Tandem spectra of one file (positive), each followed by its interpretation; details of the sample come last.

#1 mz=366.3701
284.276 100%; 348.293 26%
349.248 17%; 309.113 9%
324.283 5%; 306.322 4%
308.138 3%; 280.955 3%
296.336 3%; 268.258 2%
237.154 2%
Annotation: Ion formula C24H48NO+; adduct and structure open. A better scan would help confirm this. Retention 2593 s.

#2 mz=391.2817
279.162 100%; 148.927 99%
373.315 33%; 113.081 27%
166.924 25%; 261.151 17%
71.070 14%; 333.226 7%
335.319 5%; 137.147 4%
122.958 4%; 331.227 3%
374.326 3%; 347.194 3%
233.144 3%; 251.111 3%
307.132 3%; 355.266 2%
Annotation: Likely formula C24H38O4 ([M+H]+, ion C24H39O4+). Much of the strong signal is not assigned to this ion. Retention 2557 s.

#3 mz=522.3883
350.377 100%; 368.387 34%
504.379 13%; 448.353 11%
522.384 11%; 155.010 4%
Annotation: A weak lead: LPE O-22:1, C27H56NO6P, [M+H]+. Retention 2502 s.
Peak assignments: 504.379 C27H55NO5P+ (loss of H2O) | 448.353 C24H51NO4P+ (loss of C3H6O2) | 368.387 C24H50NO+ (loss of C3H7O5P) | 350.377 C24H48N+ (loss of C3H9O6P) | 155.010 C3H8O5P+

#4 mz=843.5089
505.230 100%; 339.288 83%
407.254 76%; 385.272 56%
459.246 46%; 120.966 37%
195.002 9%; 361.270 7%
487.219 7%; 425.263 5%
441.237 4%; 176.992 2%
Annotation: Ion formula probably C46H77NaO10P+. Retention 2569 s.
Peak assignments: 505.230 C25H39NaO7P+ | 487.219 C25H37NaO6P+ | 459.246 C21H41NaO7P+ | 385.272 C25H37O3+ | 361.270 C21H38NaO3+ | 339.288 C21H39O3+ | 195.002 C3H9NaO6P+

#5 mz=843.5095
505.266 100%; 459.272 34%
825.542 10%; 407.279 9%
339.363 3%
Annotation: Ion formula probably C46H77NaO10P+. Retention 2516 s.
Peak assignments: 505.266 C26H43NaO6P+ | 407.279 C24H39O5+

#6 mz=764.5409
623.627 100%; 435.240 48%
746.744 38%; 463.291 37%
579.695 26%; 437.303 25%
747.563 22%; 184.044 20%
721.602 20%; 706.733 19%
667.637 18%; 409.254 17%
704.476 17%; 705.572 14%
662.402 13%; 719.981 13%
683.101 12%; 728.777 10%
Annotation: Ion formula probably C40H79NO10P+. A better scan would help confirm this. Much of the strong signal is not assigned to this ion. Retention 2507 s.

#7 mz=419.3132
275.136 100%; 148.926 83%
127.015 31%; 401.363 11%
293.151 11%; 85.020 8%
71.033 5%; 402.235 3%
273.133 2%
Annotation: Ion formula probably C26H43O4+. A better scan would help confirm this. Much of the strong signal is not assigned to this ion. Retention 2530 s.

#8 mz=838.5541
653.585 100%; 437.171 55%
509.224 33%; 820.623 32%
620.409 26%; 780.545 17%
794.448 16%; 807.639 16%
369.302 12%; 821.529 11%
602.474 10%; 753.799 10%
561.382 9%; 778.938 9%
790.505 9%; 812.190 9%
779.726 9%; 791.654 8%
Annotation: A weak lead: PS 40:5, C46H80NO10P, [M+H]+. A better scan would help confirm this. Retention 2562 s.
Peak assignments: 821.529 C46H78O10P+ (loss of NH3) | 653.585 C44H77O3+ (loss of C2H4NO7P) | 602.474 C37H64NO5+ | 437.171 C22H30O7P+ | 369.302 C25H39NO+•

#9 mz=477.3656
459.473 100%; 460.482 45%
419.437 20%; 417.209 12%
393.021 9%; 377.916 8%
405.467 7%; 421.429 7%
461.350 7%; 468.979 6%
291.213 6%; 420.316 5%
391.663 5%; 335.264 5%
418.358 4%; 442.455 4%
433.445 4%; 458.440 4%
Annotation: Ion formula probably C28H49N2O4+. A better scan would help confirm this. Retention 2542 s.

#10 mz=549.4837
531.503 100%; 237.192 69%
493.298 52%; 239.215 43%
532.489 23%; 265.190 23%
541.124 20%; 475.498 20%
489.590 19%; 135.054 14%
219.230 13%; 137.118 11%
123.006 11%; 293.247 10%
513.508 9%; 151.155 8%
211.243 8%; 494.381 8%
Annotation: Ion formula C35H65O4+; adduct and structure open. A better scan would help confirm this. Retention 2563 s.

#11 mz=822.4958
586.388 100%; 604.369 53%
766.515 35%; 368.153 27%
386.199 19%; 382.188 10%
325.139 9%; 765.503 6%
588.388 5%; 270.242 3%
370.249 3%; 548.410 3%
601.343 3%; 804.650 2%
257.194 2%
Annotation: Likely formula C48H69N3O7 ([M+Na]+, ion C48H69N3NaO7+). A better scan would help confirm this. Retention 2589 s.
Chance of each structure for C48H69N3O7 [M+Na]+: CC(C)(C)c1cc(Cn2c(=O)n(Cc3cc(C(C)(C)C)c(O)c(C(C)(C)C)c3)c(=O)n(Cc3cc(C(C)(C)C)c(O)c(C(C)(C)CO)c3)c2=O)cc(C(C)(C)C)c1O (in silico): 5% | CC(C)(C)c1cc(Cn2c(=O)n(Cc3cc(C(C)(C)C)c(O)c(C(C)(C)C)c3)c(=O)n(C(O)c3cc(C(C)(C)C)c(O)c(C(C)(C)C)c3)c2=O)cc(C(C)(C)C)c1O (in silico): 3% | CC(C)(C)c1cc(Cn2c(=O)n(Cc3cc(C(C)(C)C)c(O)c(C(C)(C)C)c3)c(=O)n(Cc3cc(C(C)(C)C)c(O)c(C(C)(C)C)c3O)c2=O)cc(C(C)(C)C)c1O (in silico): 3% | other: 89%
Peak assignments: 604.369 C34H51N3NaO5+ | 588.388 C34H54NO7+ | 586.388 C38H52NO4+ | 382.188 C23H25N3NaO+ | 325.139 C15H21N2O6+

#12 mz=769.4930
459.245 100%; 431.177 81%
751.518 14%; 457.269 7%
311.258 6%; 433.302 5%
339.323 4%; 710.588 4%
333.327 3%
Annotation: Ion formula probably C40H75NaO10P+. Another ion of the same compound would help confirm this. Retention 2548 s.
Peak assignments: 459.245 C21H41NaO7P+ | 339.323 C22H43O2+ | 311.258 C19H35O3+

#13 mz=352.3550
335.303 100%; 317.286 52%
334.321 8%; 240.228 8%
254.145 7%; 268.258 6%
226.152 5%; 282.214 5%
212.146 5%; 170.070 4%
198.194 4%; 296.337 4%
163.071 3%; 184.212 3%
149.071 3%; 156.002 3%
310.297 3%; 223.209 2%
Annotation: Ion formula C23H46NO+; adduct and structure open. A better scan would help confirm this. Much of the strong signal is not assigned to this ion. Retention 2543 s.

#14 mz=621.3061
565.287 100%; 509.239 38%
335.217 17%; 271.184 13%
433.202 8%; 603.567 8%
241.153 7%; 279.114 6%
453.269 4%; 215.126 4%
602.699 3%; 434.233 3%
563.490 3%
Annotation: Ion formula C33H51O7P2+; adduct and structure open. A better scan would help confirm this. Retention 2547 s.

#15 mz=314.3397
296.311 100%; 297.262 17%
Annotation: Ion formula probably C20H44NO+. Retention 2554 s.

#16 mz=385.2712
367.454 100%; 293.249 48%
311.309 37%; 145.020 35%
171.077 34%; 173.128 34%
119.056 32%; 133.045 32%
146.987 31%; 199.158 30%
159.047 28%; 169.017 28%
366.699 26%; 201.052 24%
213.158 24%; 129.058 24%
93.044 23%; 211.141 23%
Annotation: Ion formula C25H37O3+; adduct and structure open. A better scan would help confirm this. Much of the strong signal is not assigned to this ion. Retention 2572 s.

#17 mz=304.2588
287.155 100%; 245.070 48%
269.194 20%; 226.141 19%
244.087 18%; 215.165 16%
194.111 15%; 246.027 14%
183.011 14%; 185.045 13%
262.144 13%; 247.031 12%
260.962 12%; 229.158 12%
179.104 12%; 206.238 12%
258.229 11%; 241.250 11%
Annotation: Ion formula probably C18H35NNaO+. Another ion of the same compound would help confirm this. Much of the strong signal is not assigned to this ion. Retention 2515 s.

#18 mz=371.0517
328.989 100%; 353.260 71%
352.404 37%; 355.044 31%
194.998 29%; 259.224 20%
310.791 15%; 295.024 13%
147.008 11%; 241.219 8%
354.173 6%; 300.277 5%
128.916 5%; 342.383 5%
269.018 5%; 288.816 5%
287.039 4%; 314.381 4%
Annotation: Reads as metal adduct ion. A better scan would help confirm this. Retention 2550 s.

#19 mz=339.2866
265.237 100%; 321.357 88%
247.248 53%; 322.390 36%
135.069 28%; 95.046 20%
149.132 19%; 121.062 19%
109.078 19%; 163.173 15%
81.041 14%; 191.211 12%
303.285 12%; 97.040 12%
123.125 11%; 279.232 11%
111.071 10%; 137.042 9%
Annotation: Ion formula C21H39O3+; adduct and structure open. A better scan would help confirm this. Much of the strong signal is not assigned to this ion. Retention 2558 s.

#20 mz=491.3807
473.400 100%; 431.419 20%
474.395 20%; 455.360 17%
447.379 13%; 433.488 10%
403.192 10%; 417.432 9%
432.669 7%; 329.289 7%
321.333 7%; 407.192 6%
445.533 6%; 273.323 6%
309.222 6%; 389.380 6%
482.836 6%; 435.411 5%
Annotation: Ion formula probably C29H51N2O4+. A better scan would help confirm this. Retention 2520 s.

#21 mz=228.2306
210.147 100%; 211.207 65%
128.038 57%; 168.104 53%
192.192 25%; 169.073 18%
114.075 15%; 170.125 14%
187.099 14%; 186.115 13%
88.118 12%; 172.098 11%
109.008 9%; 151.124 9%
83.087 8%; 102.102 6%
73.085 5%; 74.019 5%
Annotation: Ion formula probably C14H30NO+. Much of the strong signal is not assigned to this ion. Retention 2539 s.

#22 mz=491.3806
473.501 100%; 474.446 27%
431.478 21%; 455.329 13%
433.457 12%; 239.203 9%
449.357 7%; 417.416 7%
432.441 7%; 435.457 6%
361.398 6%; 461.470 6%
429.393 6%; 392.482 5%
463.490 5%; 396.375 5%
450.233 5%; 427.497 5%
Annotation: Ion formula probably C29H51N2O4+. A better scan would help confirm this. Much of the strong signal is not assigned to this ion. Retention 2579 s.

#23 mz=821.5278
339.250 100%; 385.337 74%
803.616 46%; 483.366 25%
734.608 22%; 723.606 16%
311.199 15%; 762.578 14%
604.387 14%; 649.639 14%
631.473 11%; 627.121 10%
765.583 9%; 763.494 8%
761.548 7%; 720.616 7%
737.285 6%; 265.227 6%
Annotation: Ion formula probably C46H78O10P+. A better scan would help confirm this. Much of the strong signal is not assigned to this ion. Retention 2533 s.

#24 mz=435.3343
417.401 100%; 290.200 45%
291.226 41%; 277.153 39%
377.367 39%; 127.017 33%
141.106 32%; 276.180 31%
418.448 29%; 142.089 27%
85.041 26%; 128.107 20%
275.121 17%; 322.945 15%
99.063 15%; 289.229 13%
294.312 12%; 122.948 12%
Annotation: Small ions: 128.107 C7H14NO+. Retention 2573 s.

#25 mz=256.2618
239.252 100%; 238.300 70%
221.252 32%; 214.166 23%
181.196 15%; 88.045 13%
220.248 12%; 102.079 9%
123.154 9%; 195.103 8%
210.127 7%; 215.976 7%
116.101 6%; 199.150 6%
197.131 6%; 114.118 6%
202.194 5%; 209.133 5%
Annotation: Ion formula probably C16H34NO+. Much of the strong signal is not assigned to this ion. Retention 2536 s.

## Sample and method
Sample origin: Homo sapiens
Mass spectrometer: LTQ Orbitrap Velos
Time: 12 hours
Treatment: MERS-CoV delta35 mutant infection
Material: Calu-3 2B4 cells
Method: lipidomics, positive mode
Data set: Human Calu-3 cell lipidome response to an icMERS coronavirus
